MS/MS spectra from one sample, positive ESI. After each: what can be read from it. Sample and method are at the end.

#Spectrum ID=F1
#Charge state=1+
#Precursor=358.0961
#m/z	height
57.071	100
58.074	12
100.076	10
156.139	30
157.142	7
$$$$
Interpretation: Ranked ion formulas (unconfirmed): C15H20NO7S+, score 0.74. Under C15H20NO7S+: assigned ions: 100.076 C5H10NO+, 57.071 C4H9+. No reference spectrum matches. RT 38.0 min.

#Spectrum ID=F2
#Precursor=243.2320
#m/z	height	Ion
57.071	81	C4H9+
69.071	92	C5H9+
71.086	54	C5H11+
81.071	29	C6H9+
95.086	48	C7H11+
97.102	32	C7H13+
109.102	36	C8H13+
111.117	29	C8H15+
123.117	100	C9H15+
226.181	32
$$$$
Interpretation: Likely formula C15H30O2 ([M+H]+, ion C15H31O2+). Confidence 0.72. RT 37.9 min.

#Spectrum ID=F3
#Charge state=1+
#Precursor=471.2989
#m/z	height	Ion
57.071	26	C4H9+
71.086	26	C5H11+
85.102	17	C6H13+
89.060	100	C4H9O2+
97.102	3
107.071	7	C4H11O3+
133.086	35	C6H13O3+
177.112	3
195.123	9	C8H19O5+
203.093	3
$$$$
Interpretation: [M+H]+ of C22H46O8S; a weak lead is CCCCCCCCCCCCCCOCCOCCOCCOCCOS(=O)(=O)O or something close to it. Confidence 0.51. RT 37.5 min.
Candidates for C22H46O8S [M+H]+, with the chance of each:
CCCCCCCCCCCCCCOCCOCCOCCOCCOS(=O)(=O)O (0.30)
something else (0.70)

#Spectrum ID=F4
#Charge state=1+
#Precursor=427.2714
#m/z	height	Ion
57.071	29	C4H9+
71.086	27	C5H11+
85.102	17	C6H13+
89.060	100	C4H9O2+
107.071	5	C4H11O3+
133.086	16	C6H13O3+
151.097	26	C6H15O4+
169.035	6	C4H9O7+
311.295	16
324.326	33
$$$$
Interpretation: [M+H]+ of C20H42O7S; a weak lead is 2-[2-(2-tetradecoxyethoxy)ethoxy]ethyl hydrogen sulfate, CCCCCCCCCCCCCCOCCOCCOCCOS(=O)(=O)O or something close to it. Likely class: Organic sulfuric acids and derivatives. Confidence 0.52. RT 37.3 min.
Candidates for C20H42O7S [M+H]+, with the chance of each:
2-[2-(2-tetradecoxyethoxy)ethoxy]ethyl hydrogen sulfate, CCCCCCCCCCCCCCOCCOCCOCCOS(=O)(=O)O (0.43)
something else (0.57)

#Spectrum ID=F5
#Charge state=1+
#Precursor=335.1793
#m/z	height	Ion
86.097	31	C5H12N+
118.066	65	C8H8N+
128.144	87	C8H18N+
130.159	70	C8H20N+
131.050	15	C9H7O+
142.065	50	C10H8N+
143.073	100	C10H9N+•
146.060	75	C9H8NO+
178.032	21	C9H8NOS+
206.028	22	C10H8NO2S+
$$$$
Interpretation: [M+H]+ of C18H26N2O2S; a weak lead is 6-amino-N,N-dibutylnaphthalene-1-sulfonamide, CCCCN(CCCC)S(=O)(=O)c1cccc2cc(N)ccc12 or something close to it. Likely class: Naphthalenes. Confidence 0.50. RT 38.9 min.

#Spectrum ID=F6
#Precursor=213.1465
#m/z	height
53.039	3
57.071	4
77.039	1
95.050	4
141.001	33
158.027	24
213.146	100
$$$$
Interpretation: Fragments with one fitting formula: 57.071 C4H9+. Formula: undetermined. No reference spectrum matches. RT 38.2 min.

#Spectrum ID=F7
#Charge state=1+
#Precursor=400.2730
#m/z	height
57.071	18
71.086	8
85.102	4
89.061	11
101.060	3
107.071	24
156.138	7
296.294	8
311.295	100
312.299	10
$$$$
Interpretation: Fragments with one fitting formula: 107.071 C4H11O3+, 89.061 C4H9O2+, 71.086 C5H11+, 57.071 C4H9+. Formula: undetermined. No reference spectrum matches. RT 38.0 min.

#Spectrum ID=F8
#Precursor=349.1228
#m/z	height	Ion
89.060	18
128.144	85
130.159	11
156.081	18	C11H10N+
157.089	89	C11H11N+•
158.060	17	C10H8NO+
160.076	16	C10H10NO+
170.097	13
172.076	100	C11H10NO+
173.080	19
$$$$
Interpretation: Likely formula C17H20N2O4S ([M+H]+, ion C17H21N2O4S+). Confidence 0.74. RT 37.4 min.
Candidates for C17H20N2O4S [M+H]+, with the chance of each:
CN(C)c1cccc2c(S(=O)(=O)N3CCCC3C(=O)O)cccc12 (0.41)
CCN1C(=O)SC(=Cc2ccc(N3CCOCC3)cc2CO)C1=O (in silico) (0.04)
something else (0.55)

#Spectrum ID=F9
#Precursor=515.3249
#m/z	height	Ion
85.102	12	C6H13+
88.022	6
89.060	100	C4H9O2+
133.086	44	C6H13O3+
145.183	5
227.129	7	C12H19O4+
239.148	10	C14H23OS+
287.136	7	C10H23O9+
480.008	6
$$$$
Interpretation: [M+H]+ of C24H50O9S; a weak lead is CCCCCCCCCCCCCCOCCOCCOCCOCCOCCOS(=O)(=O)O or something close to it. Confidence 0.51. RT 37.4 min.
Candidates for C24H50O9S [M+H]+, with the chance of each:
CCCCCCCCCCCCCCOCCOCCOCCOCCOCCOS(=O)(=O)O (0.36)
something else (0.64)

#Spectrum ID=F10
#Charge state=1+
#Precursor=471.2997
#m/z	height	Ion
57.071	25	C4H9+
69.071	6	C5H9+
71.086	32	C5H11+
85.102	13	C6H13+
89.060	100	C4H9O2+
107.071	6	C4H11O3+
112.947	5
133.087	40	C6H13O3+
177.111	6
195.123	6
$$$$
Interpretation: [M+H]+ of C22H46O8S; a weak lead is CCCCCCCCCCCCCCOCCOCCOCCOCCOS(=O)(=O)O or something close to it. Confidence 0.50. RT 39.6 min.
Candidates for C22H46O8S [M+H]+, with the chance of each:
CCCCCCCCCCCCCCOCCOCCOCCOCCOS(=O)(=O)O (0.30)
something else (0.70)

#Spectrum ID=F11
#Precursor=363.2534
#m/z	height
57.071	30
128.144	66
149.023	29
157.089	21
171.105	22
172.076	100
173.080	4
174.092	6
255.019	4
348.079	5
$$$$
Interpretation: Tentative composition C22H35O4+. RT 39.0 min.

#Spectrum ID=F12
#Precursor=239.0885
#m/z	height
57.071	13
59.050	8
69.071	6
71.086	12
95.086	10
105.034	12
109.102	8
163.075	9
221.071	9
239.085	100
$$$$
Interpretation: Fragments with one fitting formula: 109.102 C8H13+, 95.086 C7H11+, 71.086 C5H11+, 69.071 C5H9+, 59.050 C3H7O+, 57.071 C4H9+. Ranked ion formulas (unconfirmed): C8H19N2O2S2+, score 0.29. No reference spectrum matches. RT 38.2 min.

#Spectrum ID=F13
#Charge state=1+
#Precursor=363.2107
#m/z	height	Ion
57.071	22	C4H9+
128.144	48	C8H18N+
149.024	26
157.089	21	C11H11N+•
170.097	3
171.105	16
172.076	90	C11H10NO+
173.079	9
174.092	6
363.211	100	C20H31N2O2S+ (precursor)
$$$$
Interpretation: [M+H]+ of C20H30N2O2S; a weak lead is N,N-dibutyl-5-(dimethylamino)naphthalene-1-sulfonamide, CCCCN(CCCC)S(=O)(=O)c1cccc2c(N(C)C)cccc12 or something close to it. Likely class: Naphthalenes. Confidence 0.52. RT 39.6 min.
Candidates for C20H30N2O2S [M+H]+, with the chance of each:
N,N-dibutyl-5-(dimethylamino)naphthalene-1-sulfonamide, CCCCN(CCCC)S(=O)(=O)c1cccc2c(N(C)C)cccc12 (0.30)
5-(dimethylamino)-N-octylnaphthalene-1-sulfonamide, CCCCCCCCNS(=O)(=O)c1cccc2c(N(C)C)cccc12 (0.18)
something else (0.52)

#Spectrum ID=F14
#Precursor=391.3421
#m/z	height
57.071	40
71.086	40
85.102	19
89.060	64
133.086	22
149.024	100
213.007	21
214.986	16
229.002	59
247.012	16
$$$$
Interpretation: Likely formula C22H46O5 ([M+H]+, ion C22H47O5+). RT 38.1 min.

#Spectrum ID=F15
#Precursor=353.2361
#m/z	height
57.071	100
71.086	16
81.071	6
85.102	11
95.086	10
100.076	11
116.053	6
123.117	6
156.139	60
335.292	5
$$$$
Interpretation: Fragments with one fitting formula: 123.117 C9H15+, 100.076 C5H10NO+, 95.086 C7H11+, 85.102 C6H13+, 81.071 C6H9+, 71.086 C5H11+, 57.071 C4H9+. Ranked ion formulas (unconfirmed): C19H34N2O2P+, score 0.08. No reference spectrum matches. RT 38.2 min.

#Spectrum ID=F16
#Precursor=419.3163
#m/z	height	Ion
71.086	73	C5H11+
85.102	49	C6H13+
95.086	5	C7H11+
116.053	9
123.081	5	C8H11O+
149.024	100	C8H5O3+
150.026	5
172.116	8
190.953	5
339.287	28
$$$$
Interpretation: [M+H]+ of C26H42O4; probably Diisononyl phthalate, CC(C)CCCCCCOC(=O)c1ccccc1C(=O)OCCCCCCC(C)C or a near isomer. Likely class: Benzene and substituted derivatives. Confidence 0.81. RT 38.8 min.
Candidates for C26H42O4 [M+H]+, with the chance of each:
Diisononyl phthalate, CC(C)CCCCCCOC(=O)c1ccccc1C(=O)OCCCCCCC(C)C (0.20)
Bis(3,5,5-trimethylhexyl) phthalate, CC(CCOC(=O)c1ccccc1C(=O)OCCC(C)CC(C)(C)C)CC(C)(C)C (0.09)
bis(2,4-dimethylheptyl) benzene-1,2-dicarboxylate, CCCC(C)CC(C)COC(=O)c1ccccc1C(=O)OCC(C)CC(C)CCC (0.05)
Dinonyl phthalate, CCCCCCCCCOC(=O)c1ccccc1C(=O)OCCCCCCCCC (0.04)
something else (0.62)

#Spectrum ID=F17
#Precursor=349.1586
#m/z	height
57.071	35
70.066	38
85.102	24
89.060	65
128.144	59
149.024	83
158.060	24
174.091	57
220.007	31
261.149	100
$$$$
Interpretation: Ranked ion formulas (unconfirmed): C18H25N2O3S+, score 0.54. Top candidate: [M+H]+ of C18H24N2O3S. Under C18H25N2O3S+: fragments: 261.149 C16H21O3+, 220.007 C10H6NO3S+, 158.060 C10H8NO+, 149.024 C8H5O3+, 128.144 C8H18N+, 85.102 C6H13+, 70.066 C4H8N+, 57.071 C4H9+. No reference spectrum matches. RT 38.2 min.

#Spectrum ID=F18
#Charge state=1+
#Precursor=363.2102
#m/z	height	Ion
128.144	37	C8H18N+
157.089	40	C11H11N+•
158.092	2
170.097	6
171.105	15
172.076	46	C11H10NO+
173.080	2
174.092	3
305.133	3	C16H21N2O2S+
363.211	100	C20H31N2O2S+ (precursor)
$$$$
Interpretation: [M+H]+ of C20H30N2O2S; a weak lead is N,N-dibutyl-5-(dimethylamino)naphthalene-1-sulfonamide, CCCCN(CCCC)S(=O)(=O)c1cccc2c(N(C)C)cccc12 or something close to it. Likely class: Naphthalenes. Confidence 0.52. RT 37.4 min.
Candidates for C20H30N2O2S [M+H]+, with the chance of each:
N,N-dibutyl-5-(dimethylamino)naphthalene-1-sulfonamide, CCCCN(CCCC)S(=O)(=O)c1cccc2c(N(C)C)cccc12 (0.22)
5-(dimethylamino)-N-octylnaphthalene-1-sulfonamide, CCCCCCCCNS(=O)(=O)c1cccc2c(N(C)C)cccc12 (0.08)
something else (0.70)

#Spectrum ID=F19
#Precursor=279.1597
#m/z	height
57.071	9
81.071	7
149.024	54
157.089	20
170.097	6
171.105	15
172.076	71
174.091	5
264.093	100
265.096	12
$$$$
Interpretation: Likely formula C16H22O4 ([M+H]+, ion C16H23O4+). RT 38.1 min.

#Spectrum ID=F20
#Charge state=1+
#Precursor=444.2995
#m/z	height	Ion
57.071	21	C4H9+
71.086	26	C5H11+
85.102	20	C6H13+
89.060	100	C4H9O2+
91.058	13	C4H11S+
107.071	6	C4H11O3+
133.086	24	C6H13O3+
151.097	49	C6H15O4+
311.295	35
359.030	10
$$$$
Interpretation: Likely formula C20H42O7S ([M+NH4]+, ion C20H46NO7S+). Confidence 0.74. RT 36.7 min.
Candidates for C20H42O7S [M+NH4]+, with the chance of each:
2-[2-(2-tetradecoxyethoxy)ethoxy]ethyl hydrogen sulfate, CCCCCCCCCCCCCCOCCOCCOCCOS(=O)(=O)O (0.38)
something else (0.62)

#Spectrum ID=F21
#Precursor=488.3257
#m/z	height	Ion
71.086	16	C5H11+
85.102	15	C6H13+
89.060	100	C4H9O2+
95.086	5	C7H11+
107.071	6	C4H11O3+
133.086	50	C6H13O3+
151.097	6	C6H15O4+
177.113	6	C8H17O4+
195.123	43	C8H19O5+
391.342	21
$$$$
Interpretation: [M+NH4]+ of C22H46O8S; a weak lead is CCCCCCCCCCCCCCOCCOCCOCCOCCOS(=O)(=O)O or something close to it. Likely class: Organic sulfuric acids and derivatives. Confidence 0.52. RT 37.4 min.
Candidates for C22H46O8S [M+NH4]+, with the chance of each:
CCCCCCCCCCCCCCOCCOCCOCCOCCOS(=O)(=O)O (0.37)
something else (0.63)

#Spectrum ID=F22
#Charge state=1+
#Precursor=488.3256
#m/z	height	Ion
57.071	47	C4H9+
71.086	46	C5H11+
85.102	19	C6H13+
89.060	100	C4H9O2+
133.087	30	C6H13O3+
151.097	5	C6H15O4+
195.123	19	C8H19O5+
255.019	39
273.029	23
296.045	14
$$$$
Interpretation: [M+NH4]+ of C22H46O8S; a weak lead is CCCCCCCCCCCCCCOCCOCCOCCOCCOS(=O)(=O)O or something close to it. Confidence 0.52. RT 39.0 min.
Candidates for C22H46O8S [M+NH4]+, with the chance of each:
CCCCCCCCCCCCCCOCCOCCOCCOCCOS(=O)(=O)O (0.36)
something else (0.64)

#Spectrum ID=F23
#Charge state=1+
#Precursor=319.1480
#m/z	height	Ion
84.081	13	C5H10N+ tetrahydropyridinium (piperidine type)
157.089	7	C11H11N+•
171.105	5
172.076	29	C11H10NO+
173.079	3
221.051	2
255.018	7
273.029	4
304.125	3
319.148	100	C17H23N2O2S+ (precursor)
$$$$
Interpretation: Likely N,N-dimethyl-5-piperidin-1-ylsulfonylnaphthalen-1-amine, CN(C)c1cccc2c(S(=O)(=O)N3CCCCC3)cccc12 (C17H22N2O2S, [M+H]+). Likely class: Naphthalenes. Confidence 0.72. RT 38.9 min.
Candidates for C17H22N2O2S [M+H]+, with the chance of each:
N,N-dimethyl-5-piperidin-1-ylsulfonylnaphthalen-1-amine, CN(C)c1cccc2c(S(=O)(=O)N3CCCCC3)cccc12 (0.72)
something else (0.28)

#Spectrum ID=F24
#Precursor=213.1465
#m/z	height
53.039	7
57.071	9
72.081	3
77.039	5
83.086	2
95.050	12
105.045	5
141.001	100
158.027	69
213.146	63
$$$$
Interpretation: Fragments with one fitting formula: 57.071 C4H9+. Formula: undetermined. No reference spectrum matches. RT 37.7 min.

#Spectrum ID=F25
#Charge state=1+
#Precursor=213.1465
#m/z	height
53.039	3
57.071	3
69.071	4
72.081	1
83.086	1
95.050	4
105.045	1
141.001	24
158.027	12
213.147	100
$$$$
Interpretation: Fragments with one fitting formula: 57.071 C4H9+. Formula: undetermined. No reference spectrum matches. RT 39.3 min.

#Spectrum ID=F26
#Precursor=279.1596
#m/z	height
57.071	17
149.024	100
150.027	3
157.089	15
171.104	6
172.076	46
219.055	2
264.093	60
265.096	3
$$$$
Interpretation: Likely formula C16H22O4 ([M+H]+, ion C16H23O4+). RT 40.3 min.

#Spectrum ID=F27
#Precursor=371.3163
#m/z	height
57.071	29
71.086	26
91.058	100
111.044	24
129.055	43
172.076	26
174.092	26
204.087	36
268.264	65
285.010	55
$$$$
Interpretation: Likely formula C22H42O4 ([M+H]+, ion C22H43O4+). Much of the strong signal is not assigned to this ion. RT 38.8 min.

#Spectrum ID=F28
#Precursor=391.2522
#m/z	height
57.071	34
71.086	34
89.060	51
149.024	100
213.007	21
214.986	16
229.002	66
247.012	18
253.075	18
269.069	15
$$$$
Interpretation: Fragments with one fitting formula: 89.060 C4H9O2+, 71.086 C5H11+, 57.071 C4H9+. Commonly read as 89.060 (polyethylene glycol unit), though other structures fit. Formula: undetermined. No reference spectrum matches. RT 39.7 min.

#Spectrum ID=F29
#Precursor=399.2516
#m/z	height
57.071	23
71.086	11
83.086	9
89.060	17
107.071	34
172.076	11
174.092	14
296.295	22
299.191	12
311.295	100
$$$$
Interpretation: Fragments with one fitting formula: 107.071 C4H11O3+, 89.060 C4H9O2+, 83.086 C6H11+, 71.086 C5H11+, 57.071 C4H9+. Commonly read as 89.060 (polyethylene glycol unit), though other structures fit. Formula: undetermined. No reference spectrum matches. RT 38.2 min.

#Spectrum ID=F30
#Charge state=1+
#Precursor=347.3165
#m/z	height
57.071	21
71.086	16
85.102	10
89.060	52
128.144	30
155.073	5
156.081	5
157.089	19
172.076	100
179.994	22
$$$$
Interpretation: Likely formula C20H42O4 ([M+H]+, ion C20H43O4+). Much of the strong signal is not assigned to this ion. RT 37.4 min.

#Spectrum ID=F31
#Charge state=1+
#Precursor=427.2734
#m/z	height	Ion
57.071	32	C4H9+
71.086	23	C5H11+
85.102	14	C6H13+
89.060	78	C4H9O2+
95.086	11	C7H11+
111.044	6	C6H7O2+
133.086	13	C6H13O3+
151.097	18	C6H15O4+
324.327	100
325.329	13
$$$$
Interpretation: Tentative composition C20H43O7S+. Likely class: Organic sulfuric acids and derivatives. Confidence 0.89. RT 39.0 min.

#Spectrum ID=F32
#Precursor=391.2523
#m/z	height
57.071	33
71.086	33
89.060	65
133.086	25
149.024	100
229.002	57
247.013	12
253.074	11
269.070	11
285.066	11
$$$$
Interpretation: Fragments with one fitting formula: 133.086 C6H13O3+, 89.060 C4H9O2+, 71.086 C5H11+, 57.071 C4H9+. Commonly read as 133.086 (polyethylene glycol unit), 89.060 (polyethylene glycol unit), though other structures fit. Formula: undetermined. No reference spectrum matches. RT 38.1 min.

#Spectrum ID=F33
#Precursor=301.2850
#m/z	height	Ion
57.071	5	C4H9+
71.086	4	C5H11+
83.086	4
95.086	7	C7H11+
109.102	4	C8H13+
165.978	11
240.233	100	C15H30NO+
241.236	12
283.048	15
301.286	4	C17H37N2O2+ (precursor)
$$$$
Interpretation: [M+H]+ of C17H36N2O2; a weak lead is lauramidopropyl dimethylamine oxide, CCCCCCCCCCCC(=O)NCCC[N+](C)(C)[O-] or something close to it. Confidence 0.51. RT 37.5 min.
Candidates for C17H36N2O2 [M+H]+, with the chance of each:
lauramidopropyl dimethylamine oxide, CCCCCCCCCCCC(=O)NCCC[N+](C)(C)[O-] (0.42)
something else (0.58)

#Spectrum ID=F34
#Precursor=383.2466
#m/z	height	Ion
57.071	27	C4H9+
67.055	10	C5H7+
71.087	25	C5H11+
83.086	5	C6H11+
85.102	13	C6H13+
89.060	50	C4H9O2+
95.086	5	C7H11+
107.071	100	C4H11O3+
109.102	13	C8H13+
174.092	10
$$$$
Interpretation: [M+H]+ of C18H38O6S; a weak lead is 2-(2-tetradecoxyethoxy)ethyl hydrogen sulfate, CCCCCCCCCCCCCCOCCOCCOS(=O)(=O)O or something close to it. Likely class: Organic sulfuric acids and derivatives. Confidence 0.51. RT 39.6 min.
Candidates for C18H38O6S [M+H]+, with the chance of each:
2-(2-tetradecoxyethoxy)ethyl hydrogen sulfate, CCCCCCCCCCCCCCOCCOCCOS(=O)(=O)O (0.37)
something else (0.63)

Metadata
Source given for the study: environmental samples
Method: amino acid targeted analysis
Material: fracking fluid
Project: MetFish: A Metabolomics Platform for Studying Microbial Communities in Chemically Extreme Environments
